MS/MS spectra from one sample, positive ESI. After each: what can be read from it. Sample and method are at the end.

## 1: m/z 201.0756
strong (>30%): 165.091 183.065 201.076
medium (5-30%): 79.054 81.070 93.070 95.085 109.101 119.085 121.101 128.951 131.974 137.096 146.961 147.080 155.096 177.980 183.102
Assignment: Best ion formula, uncertain: C9H13O5+. A better scan would help confirm this. RT = 1.3 min

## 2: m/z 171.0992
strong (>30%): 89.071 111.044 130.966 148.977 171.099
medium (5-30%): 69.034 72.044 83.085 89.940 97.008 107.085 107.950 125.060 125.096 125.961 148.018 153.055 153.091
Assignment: Small ions: 125.060 C7H9O2+, 111.044 C6H7O2+. No confident formula. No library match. RT = 1.3 min

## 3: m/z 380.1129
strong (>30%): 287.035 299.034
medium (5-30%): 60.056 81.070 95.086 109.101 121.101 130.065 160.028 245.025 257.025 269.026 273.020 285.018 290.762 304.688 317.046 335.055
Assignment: Mass differences fit C2H7N to 335.055. Small ions: 130.065 C9H8N+, 109.101 C8H13+, 95.086 C7H11+, 81.070 C6H9+. No confident formula. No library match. RT = 1.2 min

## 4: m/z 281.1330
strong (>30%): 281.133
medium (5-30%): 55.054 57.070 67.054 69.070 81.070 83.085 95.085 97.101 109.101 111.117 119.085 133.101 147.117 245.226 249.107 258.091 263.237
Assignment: Mass differences fit CH4O to 249.107. Small ions: 147.117 C11H15+, 133.101 C10H13+, 119.085 C9H11+, 111.117 C8H15+, 109.101 C8H13+, 97.101 C7H13+, 95.085 C7H11+, 83.085 C6H11+, 81.070 C6H9+, 69.070 C5H9+, 67.054 C5H7+, 57.070 C4H9+, 55.054 C4H7+. No confident formula. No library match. RT = 1.4 min

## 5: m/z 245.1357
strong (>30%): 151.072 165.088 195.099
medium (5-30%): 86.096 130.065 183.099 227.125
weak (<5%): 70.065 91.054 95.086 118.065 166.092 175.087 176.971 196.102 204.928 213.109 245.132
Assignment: Best ion formula, uncertain: C8H17N6O3+. (p = 0.56). RT = 1.2 min.
Assigned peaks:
227.125: C8H15N6O2+
213.109: C7H13N6O2+
195.099: C7H11N6O+
183.099: C6H11N6O+
165.088: C6H9N6+
86.096: C5H12N+

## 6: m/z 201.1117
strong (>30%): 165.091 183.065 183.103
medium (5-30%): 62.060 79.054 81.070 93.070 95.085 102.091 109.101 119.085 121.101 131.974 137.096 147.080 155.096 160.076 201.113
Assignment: C10H17O4+; most likely C10H16O4 as [M+H]+. No structure assigned. RT = 1.2 min

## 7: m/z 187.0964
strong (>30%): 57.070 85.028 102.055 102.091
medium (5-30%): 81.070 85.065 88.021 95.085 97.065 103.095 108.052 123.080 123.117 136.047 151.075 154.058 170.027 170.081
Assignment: C9H15O4+; most likely C9H14O4 as [M+H]+. No structure assigned. RT = 1.3 min

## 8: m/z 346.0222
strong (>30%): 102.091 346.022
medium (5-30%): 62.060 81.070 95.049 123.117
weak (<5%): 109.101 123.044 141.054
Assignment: Small ions: 123.117 C9H15+, 123.044 C7H7O2+, 109.101 C8H13+, 102.091 C5H12NO+, 95.049 C6H7O+, 81.070 C6H9+, 62.060 C2H8NO+. No confident formula. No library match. RT = 1.2 min

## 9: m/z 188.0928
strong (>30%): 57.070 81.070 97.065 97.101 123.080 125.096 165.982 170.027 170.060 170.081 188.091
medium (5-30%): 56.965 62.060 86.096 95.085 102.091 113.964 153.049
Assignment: Small ions: 170.081 C8H12NO3+, 125.096 C8H13O+, 123.080 C8H11O+, 102.091 C5H12NO+, 97.065 C6H9O+, 95.085 C7H11+, 86.096 C5H12N+, 81.070 C6H9+, 62.060 C2H8NO+, 57.070 C4H9+. No confident formula. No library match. RT = 1.3 min

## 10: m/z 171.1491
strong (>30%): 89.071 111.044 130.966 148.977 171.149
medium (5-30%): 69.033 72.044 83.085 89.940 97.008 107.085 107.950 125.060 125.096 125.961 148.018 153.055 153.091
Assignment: Composition C9H19N2O+; not identified further. A better scan would help confirm this. Some main peaks are unassigned, so the spectrum may be mixed. RT = 1.3 min

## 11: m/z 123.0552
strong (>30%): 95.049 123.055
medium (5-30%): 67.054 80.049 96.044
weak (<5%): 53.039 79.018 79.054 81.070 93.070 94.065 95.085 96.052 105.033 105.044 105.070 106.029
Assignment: Composition C6H7N2O+; not identified further. RT = 1.3 min

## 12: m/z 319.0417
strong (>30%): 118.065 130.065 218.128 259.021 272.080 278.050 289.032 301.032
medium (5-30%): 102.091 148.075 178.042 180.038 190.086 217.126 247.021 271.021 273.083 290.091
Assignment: Likely metal adduct ion. (p = 0.62). RT = 1.2 min

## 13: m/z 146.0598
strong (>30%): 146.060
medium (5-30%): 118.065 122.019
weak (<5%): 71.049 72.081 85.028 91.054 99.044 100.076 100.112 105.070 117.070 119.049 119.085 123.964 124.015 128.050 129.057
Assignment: Best ion formula, uncertain: C9H8NO+. RT = 1.4 min

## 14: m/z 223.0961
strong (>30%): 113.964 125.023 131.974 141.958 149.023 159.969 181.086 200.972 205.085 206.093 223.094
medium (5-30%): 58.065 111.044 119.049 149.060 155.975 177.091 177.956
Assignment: Mass differences fit H2O to 205.085, C2H2O to 181.086, CH2O2 to 177.091. Small ions: 125.023 C6H5O3+, 111.044 C6H7O2+, 58.065 C3H8N+. No confident formula. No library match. RT = 1.2 min

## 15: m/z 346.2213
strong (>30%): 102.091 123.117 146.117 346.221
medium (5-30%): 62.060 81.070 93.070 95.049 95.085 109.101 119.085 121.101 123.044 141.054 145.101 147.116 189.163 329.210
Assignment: Small ions: 146.117 C7H16NO2+, 145.101 C11H13+, 141.054 C7H9O3+, 123.117 C9H15+, 123.044 C7H7O2+, 109.101 C8H13+, 102.091 C5H12NO+, 95.085 C7H11+, 95.049 C6H7O+, 93.070 C7H9+, 81.070 C6H9+, 62.060 C2H8NO+. Ranked ion formulas (unconfirmed): C17H32NO6+ 0.37. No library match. RT = 1.3 min

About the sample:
Organism: Alternaria
MS platform: Q Exactive
Study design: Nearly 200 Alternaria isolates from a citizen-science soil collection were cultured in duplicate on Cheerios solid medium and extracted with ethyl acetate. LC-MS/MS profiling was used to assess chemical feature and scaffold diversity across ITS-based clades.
Material: fungal culture extract
Time: 3 weeks
Method: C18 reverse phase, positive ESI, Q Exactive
Extract: ethyl acetate
Project: Chemical and Genetic Fungal Diversity
MassIVE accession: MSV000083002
